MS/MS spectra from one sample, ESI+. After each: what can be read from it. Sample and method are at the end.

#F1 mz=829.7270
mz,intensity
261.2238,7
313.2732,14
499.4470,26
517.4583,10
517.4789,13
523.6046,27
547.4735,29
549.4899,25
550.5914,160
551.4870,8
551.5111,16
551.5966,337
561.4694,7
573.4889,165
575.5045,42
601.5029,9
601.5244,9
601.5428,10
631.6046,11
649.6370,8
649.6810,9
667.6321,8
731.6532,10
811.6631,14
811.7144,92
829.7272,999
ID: The ion is C53H97O6+. A better scan would help confirm this. Eluted at 611 s.

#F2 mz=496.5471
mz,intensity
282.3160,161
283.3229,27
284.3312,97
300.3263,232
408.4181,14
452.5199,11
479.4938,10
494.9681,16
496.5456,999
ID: Likely formula C33H70NO ([M]+, ion C33H70NO+). Eluted at 605 s.
Possible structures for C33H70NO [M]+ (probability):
15% CCCCCCCCCCCCCCCC[N+](C)(CCO)CCCCCCCCCCCCCC (in silico)
5% 3-hydroxybutyl-methyl-di(tetradecyl)azanium, CCCCCCCCCCCCCC[N+](C)(CCCCCCCCCCCCCC)CCC(C)O
4% CCCCCCCCCCCCCCCC[N+](C)(CCCCCCCCCCCCCC)C(C)O (in silico)
76% other
Peak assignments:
496.5456: C33H70NO+ (precursor)
452.5199: C31H66N+ (loss of C2H4O)
300.3263: C19H42NO+
284.3312: C19H42N+
282.3160: C19H40N+

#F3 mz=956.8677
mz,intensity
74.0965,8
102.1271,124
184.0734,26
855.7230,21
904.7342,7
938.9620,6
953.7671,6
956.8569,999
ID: Tentative composition C61H114NO6+. Eluted at 614 s.
Peak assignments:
956.8569: C61H114NO6+ (precursor)
184.0734: C9H12O4+•

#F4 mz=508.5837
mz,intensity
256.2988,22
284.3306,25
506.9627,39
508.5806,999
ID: The ion is C35H74N+. Likely class: Organonitrogen compounds. Eluted at 603 s.
Possible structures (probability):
33% N-hexadecyl-N-methyloctadecan-1-amine, CCCCCCCCCCCCCCCCCCN(C)CCCCCCCCCCCCCCCC as [M+H]+
4% heptadecyl-hexadecyl-dimethylazanium, CCCCCCCCCCCCCCCCC[N+](C)(C)CCCCCCCCCCCCCCCC as [M]+
63% other
Peak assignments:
508.5806: C35H74N+ (precursor)
284.3306: C19H42N+
256.2988: C17H38N+

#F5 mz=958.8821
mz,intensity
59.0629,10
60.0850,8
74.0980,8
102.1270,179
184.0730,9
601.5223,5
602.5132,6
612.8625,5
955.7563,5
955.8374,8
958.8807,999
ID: Tentative composition C61H116NO6+. Eluted at 625 s.

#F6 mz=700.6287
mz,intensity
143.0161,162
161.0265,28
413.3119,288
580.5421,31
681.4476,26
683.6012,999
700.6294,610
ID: Tentatively octadecyl 3-(3-octadecoxy-3-oxopropyl)sulfanylpropanoate, CCCCCCCCCCCCCCCCCCOC(=O)CCSCCC(=O)OCCCCCCCCCCCCCCCCCC or a related isomer (C42H82O4S, [M+NH4]+). Eluted at 598 s.
Possible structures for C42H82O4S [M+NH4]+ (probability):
52% octadecyl 3-(3-octadecoxy-3-oxopropyl)sulfanylpropanoate, CCCCCCCCCCCCCCCCCCOC(=O)CCSCCC(=O)OCCCCCCCCCCCCCCCCCC
11% CC(C)CCCCCCCCCCCCCCCOC(=O)CCSCCC(=O)OCCCCCCCCCCCCCCCC(C)C
37% other
Peak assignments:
700.6294: C42H86NO4S+ (precursor)
683.6012: C42H83O4S+ (loss of NH3)
143.0161: C6H7O2S+

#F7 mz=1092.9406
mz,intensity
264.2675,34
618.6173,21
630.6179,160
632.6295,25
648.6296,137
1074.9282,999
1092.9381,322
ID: Likely formula C66H125NO10 ([M+H]+, ion C66H126NO10+). Likely class: Sphingolipids. Eluted at 602 s.
Possible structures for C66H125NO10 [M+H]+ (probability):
15% CCCCCCC=CCCCCCCCCCC(=O)OC1C(OCC(NC(=O)C(O)CCCCCCCCCCCCCCCCCCCCCC)C(O)C=CCCCCCCCCCCCCC)OC(CO)C(O)C1O
85% other
Peak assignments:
1092.9381: C66H126NO10+ (precursor)
1074.9282: C66H124NO9+ (loss of H2O)
648.6296: C42H82NO3+
630.6179: C42H80NO2+

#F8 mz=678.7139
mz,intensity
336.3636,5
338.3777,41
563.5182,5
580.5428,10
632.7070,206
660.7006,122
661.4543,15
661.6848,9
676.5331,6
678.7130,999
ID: Likely inorganic or metal-containing ion. Eluted at 639 s.

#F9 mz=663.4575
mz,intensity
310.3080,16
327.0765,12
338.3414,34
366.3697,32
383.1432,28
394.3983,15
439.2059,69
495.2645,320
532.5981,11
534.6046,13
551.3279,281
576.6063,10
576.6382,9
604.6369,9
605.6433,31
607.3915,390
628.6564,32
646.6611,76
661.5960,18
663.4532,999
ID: Tentatively Tris(2,4-di-tert-butylphenyl)phosphate, CC(C)(C)c1ccc(OP(=O)(Oc2ccc(C(C)(C)C)cc2C(C)(C)C)Oc2ccc(C(C)(C)C)cc2C(C)(C)C)c(C(C)(C)C)c1 (C42H63O4P, [M+H]+). Likely class: Organic phosphoric acids and derivatives. Eluted at 590 s.
Possible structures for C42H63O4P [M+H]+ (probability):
67% Tris(2,4-di-tert-butylphenyl)phosphate, CC(C)(C)c1ccc(OP(=O)(Oc2ccc(C(C)(C)C)cc2C(C)(C)C)Oc2ccc(C(C)(C)C)cc2C(C)(C)C)c(C(C)(C)C)c1
4% tris(3,5-ditert-butylphenyl) phosphate, CC(C)(C)c1cc(OP(=O)(Oc2cc(C(C)(C)C)cc(C(C)(C)C)c2)Oc2cc(C(C)(C)C)cc(C(C)(C)C)c2)cc(C(C)(C)C)c1
29% other
Peak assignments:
663.4532: C42H64O4P+ (precursor)
607.3915: C38H56O4P+ (loss of C4H8)
551.3279: C34H48O4P+
495.2645: C30H40O4P+
439.2059: C26H32O4P+
383.1432: C22H24O4P+

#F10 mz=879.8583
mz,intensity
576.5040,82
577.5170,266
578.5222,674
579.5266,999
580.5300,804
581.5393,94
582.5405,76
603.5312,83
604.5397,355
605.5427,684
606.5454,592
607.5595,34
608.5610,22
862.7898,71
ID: Tentative composition C56H112NO5+. What was isolated is the M+1 isotope of that ion. Eluted at 637 s.

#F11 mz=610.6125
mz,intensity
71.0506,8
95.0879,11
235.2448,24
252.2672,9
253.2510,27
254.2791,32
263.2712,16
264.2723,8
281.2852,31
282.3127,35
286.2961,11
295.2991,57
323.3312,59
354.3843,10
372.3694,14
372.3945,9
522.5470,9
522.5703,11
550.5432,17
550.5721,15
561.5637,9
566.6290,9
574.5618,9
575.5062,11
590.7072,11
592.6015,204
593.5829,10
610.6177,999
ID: Tentative composition C39H80NO3+. Eluted at 586 s.
Peak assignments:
610.6177: C39H80NO3+ (precursor)
593.5829: C39H77O3+ (loss of NH3)
592.6015: C39H78NO2+ (loss of H2O)
561.5637: C38H73O2+ (loss of CH7NO)
323.3312: C22H43O+
295.2991: C20H39O+
281.2852: C19H37O+
253.2510: C17H33O+
252.2672: C17H34N+

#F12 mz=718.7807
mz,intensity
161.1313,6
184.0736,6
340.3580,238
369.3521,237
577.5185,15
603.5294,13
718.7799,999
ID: Ranked ion formulas (unconfirmed): C49H100NO+ (77% of fragment height). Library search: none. Eluted at 651 s.

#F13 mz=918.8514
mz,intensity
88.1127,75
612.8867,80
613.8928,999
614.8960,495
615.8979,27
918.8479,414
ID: Tentative composition C58H112NO6+. A better scan would help confirm this. Some main peaks are unassigned, so the spectrum may be mixed. Eluted at 622 s.

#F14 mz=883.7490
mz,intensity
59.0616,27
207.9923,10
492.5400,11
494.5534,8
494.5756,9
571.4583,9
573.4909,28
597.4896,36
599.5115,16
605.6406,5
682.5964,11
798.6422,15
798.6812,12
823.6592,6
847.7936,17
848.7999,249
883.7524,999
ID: Tentative composition C55H99N2O6+. This ion alone may not settle the call. Eluted at 587 s.

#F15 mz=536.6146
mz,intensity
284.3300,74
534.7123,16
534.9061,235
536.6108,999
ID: Likely formula C37H78N ([M]+, ion C37H78N+). Eluted at 620 s.

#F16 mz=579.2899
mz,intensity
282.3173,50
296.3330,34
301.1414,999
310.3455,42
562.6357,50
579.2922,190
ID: Tentative composition C32H44NaO8+. A better scan would help confirm this. Eluted at 631 s.

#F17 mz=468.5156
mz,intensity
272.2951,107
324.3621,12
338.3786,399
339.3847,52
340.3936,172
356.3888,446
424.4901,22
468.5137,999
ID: Likely formula C31H66NO ([M]+, ion C31H66NO+). Eluted at 600 s.
Peak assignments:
468.5137: C31H66NO+ (precursor)
424.4901: C29H62N+ (loss of C2H4O)
356.3888: C23H50NO+
340.3936: C23H50N+
338.3786: C23H48N+
272.2951: C17H38NO+

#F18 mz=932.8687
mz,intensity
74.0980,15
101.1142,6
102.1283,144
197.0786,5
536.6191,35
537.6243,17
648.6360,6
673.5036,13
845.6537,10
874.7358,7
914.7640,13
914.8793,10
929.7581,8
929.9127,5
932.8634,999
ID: Tentative composition C59H114NO6+. A better scan would help confirm this. Eluted at 622 s.

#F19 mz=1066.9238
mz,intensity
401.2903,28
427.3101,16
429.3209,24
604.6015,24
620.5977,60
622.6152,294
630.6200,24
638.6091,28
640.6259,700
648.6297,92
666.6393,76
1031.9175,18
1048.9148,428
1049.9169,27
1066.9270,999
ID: Tentatively CCCCCCCCCCCC=CC(O)C(COC1OC(CO)C(O)C(O)C1OC(=O)CCCCCCCCCCCCCCC)NC(=O)C(O)CCCCCCCCCCCCCCCCCCCCCCCC or a related isomer (C64H123NO10, [M+H]+). Likely class: Sphingolipids. Eluted at 592 s.
Peak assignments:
1066.9270: C64H124NO10+ (precursor)
1048.9148: C64H122NO9+ (loss of H2O)
666.6393: C42H84NO4+
648.6297: C42H82NO3+
640.6259: C40H82NO4+
622.6152: C40H80NO3+
620.5977: C40H78NO3+

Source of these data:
Source: Mus musculus
Material: sciatic nerve
Treatment: high-fat diet, diet reversed to control
Time: 24 weeks of age
Strain: C57BL/6
Title: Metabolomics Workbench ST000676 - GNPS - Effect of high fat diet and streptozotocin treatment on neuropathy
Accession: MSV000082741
